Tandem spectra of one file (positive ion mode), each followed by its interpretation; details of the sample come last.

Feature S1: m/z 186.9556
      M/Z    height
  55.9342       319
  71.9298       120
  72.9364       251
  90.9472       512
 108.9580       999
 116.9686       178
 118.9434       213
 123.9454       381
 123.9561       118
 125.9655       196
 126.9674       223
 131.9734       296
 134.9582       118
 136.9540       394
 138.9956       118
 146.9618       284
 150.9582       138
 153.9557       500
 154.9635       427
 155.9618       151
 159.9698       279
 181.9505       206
Reads as inorganic or metal-containing ion. tR 20 s.

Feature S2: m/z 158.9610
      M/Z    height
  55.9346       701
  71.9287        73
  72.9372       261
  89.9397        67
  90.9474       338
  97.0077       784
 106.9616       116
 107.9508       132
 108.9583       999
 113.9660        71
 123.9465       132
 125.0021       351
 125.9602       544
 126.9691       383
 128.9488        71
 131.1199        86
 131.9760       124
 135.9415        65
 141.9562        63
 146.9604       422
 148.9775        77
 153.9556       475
Reads as inorganic or metal-containing ion. tR 21 s.

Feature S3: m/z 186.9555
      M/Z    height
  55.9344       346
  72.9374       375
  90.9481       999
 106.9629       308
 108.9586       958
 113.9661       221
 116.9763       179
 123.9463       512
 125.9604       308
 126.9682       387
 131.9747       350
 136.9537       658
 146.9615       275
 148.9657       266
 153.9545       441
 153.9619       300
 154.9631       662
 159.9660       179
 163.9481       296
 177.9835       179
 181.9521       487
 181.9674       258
Reads as inorganic or metal-containing ion. tR 21 s.

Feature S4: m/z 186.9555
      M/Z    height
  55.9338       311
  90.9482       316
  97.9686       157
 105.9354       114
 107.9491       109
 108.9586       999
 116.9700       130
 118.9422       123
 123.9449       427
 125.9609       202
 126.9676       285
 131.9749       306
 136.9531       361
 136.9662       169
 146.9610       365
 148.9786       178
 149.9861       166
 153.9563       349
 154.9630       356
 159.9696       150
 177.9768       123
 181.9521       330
Reads as inorganic or metal-containing ion. tR 22 s.

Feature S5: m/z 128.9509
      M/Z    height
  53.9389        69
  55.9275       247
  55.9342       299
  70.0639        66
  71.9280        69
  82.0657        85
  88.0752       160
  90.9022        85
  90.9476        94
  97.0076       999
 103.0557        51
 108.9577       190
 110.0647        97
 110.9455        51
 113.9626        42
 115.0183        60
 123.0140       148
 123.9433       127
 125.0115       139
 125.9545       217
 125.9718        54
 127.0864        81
Best ion formula, uncertain: C2H3Cl2O2+. This scan alone may not settle the call. Some main peaks are unassigned, so the spectrum may be mixed. tR 23 s.

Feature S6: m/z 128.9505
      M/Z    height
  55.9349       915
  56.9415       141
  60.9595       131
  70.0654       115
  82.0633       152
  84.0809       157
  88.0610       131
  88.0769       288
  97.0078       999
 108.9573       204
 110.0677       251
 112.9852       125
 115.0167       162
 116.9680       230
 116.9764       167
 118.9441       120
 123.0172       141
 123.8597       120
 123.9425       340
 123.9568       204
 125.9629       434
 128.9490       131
No formula scored well. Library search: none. tR 24 s.

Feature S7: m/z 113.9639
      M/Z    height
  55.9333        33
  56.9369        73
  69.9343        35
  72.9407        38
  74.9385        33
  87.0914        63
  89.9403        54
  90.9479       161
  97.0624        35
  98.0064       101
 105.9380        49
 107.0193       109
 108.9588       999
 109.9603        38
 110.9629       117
Reads as inorganic or metal-containing ion. tR 25 s.

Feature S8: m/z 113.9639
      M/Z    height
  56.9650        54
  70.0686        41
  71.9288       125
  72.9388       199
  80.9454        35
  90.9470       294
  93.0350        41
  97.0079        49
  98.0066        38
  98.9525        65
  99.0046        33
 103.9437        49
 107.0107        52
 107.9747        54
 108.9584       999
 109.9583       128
Reads as inorganic or metal-containing ion. tR 26 s.

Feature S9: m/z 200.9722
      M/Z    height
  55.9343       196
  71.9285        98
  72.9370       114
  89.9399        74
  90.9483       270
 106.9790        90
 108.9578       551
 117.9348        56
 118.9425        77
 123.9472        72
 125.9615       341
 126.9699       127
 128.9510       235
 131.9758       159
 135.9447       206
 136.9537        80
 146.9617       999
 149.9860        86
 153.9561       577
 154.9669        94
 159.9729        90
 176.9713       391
Reads as inorganic or metal-containing ion. tR 26 s.

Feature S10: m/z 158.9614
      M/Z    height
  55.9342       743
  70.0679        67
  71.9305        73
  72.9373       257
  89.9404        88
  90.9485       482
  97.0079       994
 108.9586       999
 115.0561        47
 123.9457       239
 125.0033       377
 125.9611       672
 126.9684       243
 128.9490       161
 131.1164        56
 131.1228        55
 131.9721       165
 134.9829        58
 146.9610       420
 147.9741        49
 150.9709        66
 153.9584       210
Reads as inorganic or metal-containing ion. tR 31 s.

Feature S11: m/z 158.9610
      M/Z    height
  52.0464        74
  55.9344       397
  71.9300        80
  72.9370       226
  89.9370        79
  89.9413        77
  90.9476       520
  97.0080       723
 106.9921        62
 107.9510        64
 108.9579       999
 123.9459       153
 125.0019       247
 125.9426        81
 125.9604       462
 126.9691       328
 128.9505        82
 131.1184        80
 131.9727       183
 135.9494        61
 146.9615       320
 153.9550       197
Reads as inorganic or metal-containing ion. tR 32 s.

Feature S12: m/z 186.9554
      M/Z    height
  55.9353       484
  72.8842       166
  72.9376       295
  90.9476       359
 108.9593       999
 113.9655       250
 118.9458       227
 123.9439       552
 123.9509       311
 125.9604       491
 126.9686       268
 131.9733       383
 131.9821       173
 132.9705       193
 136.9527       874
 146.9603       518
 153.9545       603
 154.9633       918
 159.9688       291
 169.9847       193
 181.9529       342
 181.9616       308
Reads as inorganic or metal-containing ion. tR 33 s.

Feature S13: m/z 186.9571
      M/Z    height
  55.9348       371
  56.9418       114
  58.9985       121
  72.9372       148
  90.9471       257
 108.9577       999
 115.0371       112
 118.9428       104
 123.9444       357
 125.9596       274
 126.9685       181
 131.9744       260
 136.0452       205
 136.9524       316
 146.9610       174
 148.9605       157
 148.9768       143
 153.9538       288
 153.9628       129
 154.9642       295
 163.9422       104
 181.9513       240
Reads as inorganic or metal-containing ion. tR 34 s.

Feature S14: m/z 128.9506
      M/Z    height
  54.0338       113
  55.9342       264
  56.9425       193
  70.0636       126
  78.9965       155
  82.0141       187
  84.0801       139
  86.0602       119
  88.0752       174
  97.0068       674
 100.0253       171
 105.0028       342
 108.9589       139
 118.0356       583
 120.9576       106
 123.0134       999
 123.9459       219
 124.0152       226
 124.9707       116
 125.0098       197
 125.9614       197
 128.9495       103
No formula scored well. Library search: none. tR 35 s.

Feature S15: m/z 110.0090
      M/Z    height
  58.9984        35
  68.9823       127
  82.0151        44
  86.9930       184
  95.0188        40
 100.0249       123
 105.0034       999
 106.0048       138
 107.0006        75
Probably not a sample metabolite as such: magnesium adduct ion, MgC3H4NO2+. tR 38 s.

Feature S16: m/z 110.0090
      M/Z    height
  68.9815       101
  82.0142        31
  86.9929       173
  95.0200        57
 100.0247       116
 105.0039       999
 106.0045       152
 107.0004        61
Probably not a sample metabolite as such: magnesium adduct ion, MgC3H4NO2+. tR 39 s.

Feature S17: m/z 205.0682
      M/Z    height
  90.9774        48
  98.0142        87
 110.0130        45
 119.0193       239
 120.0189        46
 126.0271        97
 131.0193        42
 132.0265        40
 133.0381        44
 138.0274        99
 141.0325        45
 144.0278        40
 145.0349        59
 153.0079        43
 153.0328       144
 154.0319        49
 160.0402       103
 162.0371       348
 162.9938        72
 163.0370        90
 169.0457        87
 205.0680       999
Best ion formula, uncertain: C6H14NaO6+. This scan alone may not settle the call. tR 42 s.

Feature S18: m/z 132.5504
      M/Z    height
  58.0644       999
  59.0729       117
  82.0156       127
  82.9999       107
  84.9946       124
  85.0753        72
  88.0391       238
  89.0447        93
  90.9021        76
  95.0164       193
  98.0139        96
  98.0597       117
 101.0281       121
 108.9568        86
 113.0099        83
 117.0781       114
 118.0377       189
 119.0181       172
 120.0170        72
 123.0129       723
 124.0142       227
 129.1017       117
No formula scored well. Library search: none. tR 44 s.

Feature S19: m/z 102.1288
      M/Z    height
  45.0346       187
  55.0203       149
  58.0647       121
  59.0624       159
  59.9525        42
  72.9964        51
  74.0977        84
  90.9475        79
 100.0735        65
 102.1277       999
Precursor loses C2H4 to 74.0977. By mass alone: 58.0647 C3H8N+. No formula scored well. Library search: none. tR 54 s.

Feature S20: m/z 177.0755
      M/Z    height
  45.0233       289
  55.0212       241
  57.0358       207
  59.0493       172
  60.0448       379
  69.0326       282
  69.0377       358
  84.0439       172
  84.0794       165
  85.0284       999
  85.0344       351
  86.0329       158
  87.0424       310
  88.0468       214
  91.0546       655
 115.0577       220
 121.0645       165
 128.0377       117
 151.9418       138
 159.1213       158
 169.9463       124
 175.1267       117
By mass alone: 91.0546 C7H7+, 85.0284 C4H5O2+, 84.0439 C4H6NO+, 60.0448 C2H6NO+, 59.0493 C3H7O+. No formula scored well. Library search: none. tR 55 s.

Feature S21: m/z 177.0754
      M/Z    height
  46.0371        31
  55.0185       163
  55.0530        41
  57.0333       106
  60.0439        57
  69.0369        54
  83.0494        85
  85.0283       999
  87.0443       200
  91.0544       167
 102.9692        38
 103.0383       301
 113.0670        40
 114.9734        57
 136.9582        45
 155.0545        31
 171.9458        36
Ion C7H13O5+, likely [M+H]+ of C7H12O5; structure open. tR 56 s.
Peaks: 103.0383 = C4H7O3+ (C3H6O2 lost) | 87.0443 = C4H7O2+ (C3H6O3 lost) | 85.0283 = C4H5O2+ (C3H8O3 lost) | 83.0494 = C5H7O+ (C2H6O4 lost) | 57.0333 = C3H5O+ | 55.0185 = C3H3O+

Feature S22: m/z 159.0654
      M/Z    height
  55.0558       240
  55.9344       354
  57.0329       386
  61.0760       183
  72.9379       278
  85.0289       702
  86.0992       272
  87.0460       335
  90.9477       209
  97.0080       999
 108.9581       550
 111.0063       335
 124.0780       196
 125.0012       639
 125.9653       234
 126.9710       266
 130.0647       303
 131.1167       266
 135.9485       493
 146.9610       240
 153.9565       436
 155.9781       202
Best ion formula, uncertain: C7H11O4+. Some main peaks are unassigned, so the spectrum may be mixed. tR 57 s.

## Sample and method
Organism or sample type: Dictyotales
Mass spectrometer: UHPLC-ESI-MS qTof
Preparation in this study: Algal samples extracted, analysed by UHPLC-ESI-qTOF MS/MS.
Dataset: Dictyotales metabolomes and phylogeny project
